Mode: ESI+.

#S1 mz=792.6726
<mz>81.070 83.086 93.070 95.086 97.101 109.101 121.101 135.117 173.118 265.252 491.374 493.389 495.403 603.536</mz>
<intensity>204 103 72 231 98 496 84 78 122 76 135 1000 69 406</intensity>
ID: Tentative composition C48H90NO7+. It comes off at 1353 s.
Fragment ions: m/z 81.070 C6H9+; m/z 83.086 C6H11+; m/z 93.070 C7H9+; m/z 95.086 C7H11+; m/z 97.101 C7H13+; m/z 109.101 C8H13+; m/z 121.101 C9H13+; m/z 135.117 C10H15+; m/z 173.118 C9H17O3+; m/z 265.252 C18H33O+; m/z 491.374 C30H51O5+; m/z 493.389 C30H53O5+; m/z 495.403 C30H55O5+; m/z 603.536 C39H71O4+

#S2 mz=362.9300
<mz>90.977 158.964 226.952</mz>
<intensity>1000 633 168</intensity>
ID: Likely salt cluster ion: C2H9O10SNa6+. Estimated probability 0.97. It comes off at 1356 s.

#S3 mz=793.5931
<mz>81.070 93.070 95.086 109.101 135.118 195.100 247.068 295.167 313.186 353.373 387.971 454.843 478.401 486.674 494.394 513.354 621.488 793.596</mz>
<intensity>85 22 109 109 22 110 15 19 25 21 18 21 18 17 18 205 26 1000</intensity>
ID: Ion C48H82NaO7+, likely [M+Na]+ of C48H82O7; structure open. Estimated probability 0.76. It comes off at 1374 s.
Fragment ions: m/z 81.070 C6H9+; m/z 93.070 C7H9+; m/z 95.086 C7H11+; m/z 109.101 C8H13+; m/z 135.118 C10H15+; m/z 195.100 C9H16NaO3+; m/z 295.167 C18H24NaO2+; m/z 513.354 C30H50NaO5+; m/z 793.596 precursor

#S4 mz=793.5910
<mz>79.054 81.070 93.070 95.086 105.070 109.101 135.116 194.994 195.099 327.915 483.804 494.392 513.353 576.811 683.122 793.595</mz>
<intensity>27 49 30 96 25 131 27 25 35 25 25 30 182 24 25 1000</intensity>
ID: Ion C48H82NaO7+, likely [M+Na]+ of C48H82O7; structure open. Estimated probability 0.74. It comes off at 1372 s.
Fragment ions: m/z 79.054 C6H7+; m/z 81.070 C6H9+; m/z 93.070 C7H9+; m/z 95.086 C7H11+; m/z 105.070 C8H9+; m/z 109.101 C8H13+; m/z 135.116 C10H15+; m/z 195.099 C9H16NaO3+; m/z 513.353 C30H50NaO5+; m/z 793.595 precursor

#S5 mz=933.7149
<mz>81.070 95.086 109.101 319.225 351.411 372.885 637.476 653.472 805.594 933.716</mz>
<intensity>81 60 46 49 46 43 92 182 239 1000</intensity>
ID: Tentative composition C57H98NaO8+. It comes off at 1375 s.
Fragment ions: m/z 81.070 C6H9+; m/z 95.086 C7H11+; m/z 109.101 C8H13+; m/z 319.225 C18H32NaO3+; m/z 805.594 C49H82NaO7+; m/z 933.716 precursor

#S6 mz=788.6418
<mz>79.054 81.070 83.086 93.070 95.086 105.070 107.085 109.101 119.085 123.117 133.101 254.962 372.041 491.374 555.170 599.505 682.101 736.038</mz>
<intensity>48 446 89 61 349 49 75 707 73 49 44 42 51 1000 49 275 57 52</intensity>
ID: Ion C48H86NO7+, likely [M+NH4]+ of C48H82O7; structure open. Estimated probability 0.96. It comes off at 1367 s.
Fragment ions: m/z 79.054 C6H7+; m/z 81.070 C6H9+; m/z 83.086 C6H11+; m/z 93.070 C7H9+; m/z 95.086 C7H11+; m/z 105.070 C8H9+; m/z 107.085 C8H11+; m/z 109.101 C8H13+; m/z 119.085 C9H11+; m/z 123.117 C9H15+; m/z 133.101 C10H13+; m/z 491.374 C30H51O5+; m/z 599.505 C39H67O4+

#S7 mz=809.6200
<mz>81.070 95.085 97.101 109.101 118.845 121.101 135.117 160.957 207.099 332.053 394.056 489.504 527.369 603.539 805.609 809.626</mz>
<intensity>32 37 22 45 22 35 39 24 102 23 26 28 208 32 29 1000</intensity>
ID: Fragments with one fitting formula: 135.117 C10H15+, 121.101 C9H13+, 109.101 C8H13+, 97.101 C7H13+, 95.085 C7H11+, 81.070 C6H9+. It comes off at 1354 s.

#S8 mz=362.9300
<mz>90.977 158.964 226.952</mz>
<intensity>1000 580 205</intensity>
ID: Likely salt cluster ion: C2H9O10SNa6+. Estimated probability 0.97. It comes off at 1366 s.

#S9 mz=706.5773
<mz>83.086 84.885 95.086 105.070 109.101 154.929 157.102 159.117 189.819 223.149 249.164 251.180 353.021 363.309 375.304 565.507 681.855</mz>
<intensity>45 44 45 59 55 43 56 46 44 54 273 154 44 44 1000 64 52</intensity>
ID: Tentative composition C46H76NO4+. The call may need more than this one scan. Estimated probability 0.57. It comes off at 1367 s.
Fragment ions: m/z 83.086 C6H11+; m/z 95.086 C7H11+; m/z 105.070 C8H9+; m/z 109.101 C8H13+; m/z 157.102 C12H13+; m/z 159.117 C12H15+; m/z 223.149 C17H19+; m/z 249.164 C19H21+; m/z 251.180 C19H23+; m/z 375.304 C28H39+

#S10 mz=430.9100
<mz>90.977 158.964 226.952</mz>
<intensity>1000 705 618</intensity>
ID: Reads as inorganic or metal-containing ion. Estimated probability 0.80. It comes off at 1367 s.

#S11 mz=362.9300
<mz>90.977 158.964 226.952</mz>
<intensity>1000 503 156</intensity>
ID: Likely salt cluster ion: C2H9O10SNa6+. Estimated probability 0.97. It comes off at 1376 s.

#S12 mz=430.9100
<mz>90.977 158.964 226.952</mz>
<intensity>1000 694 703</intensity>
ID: Reads as inorganic or metal-containing ion. Estimated probability 0.80. It comes off at 1362 s.

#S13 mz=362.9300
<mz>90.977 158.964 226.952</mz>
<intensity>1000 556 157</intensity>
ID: Likely salt cluster ion: C2H9O10SNa6+. Estimated probability 0.97. It comes off at 1371 s.

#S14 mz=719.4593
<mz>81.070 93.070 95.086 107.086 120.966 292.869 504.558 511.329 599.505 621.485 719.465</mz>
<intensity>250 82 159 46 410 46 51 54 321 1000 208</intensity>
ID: Tentative composition C39H69NaO8P+. Estimated probability 0.67. It comes off at 1376 s.
Fragment ions: m/z 81.070 C6H9+; m/z 93.070 C7H9+; m/z 95.086 C7H11+; m/z 107.086 C8H11+; m/z 621.485 C39H66NaO4+ (H3PO4 lost); m/z 719.465 precursor

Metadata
Organism or sample type: Fusarium culmorum
Instrument: Q-Exactive
Preparation in this study: Extracts from PDA agar plates; untargeted LC-MS/MS on a Q-Exactive.
Run details: treatment: monoculture; medium: PDA agar
Project: Fusarium - Serratia Interaction
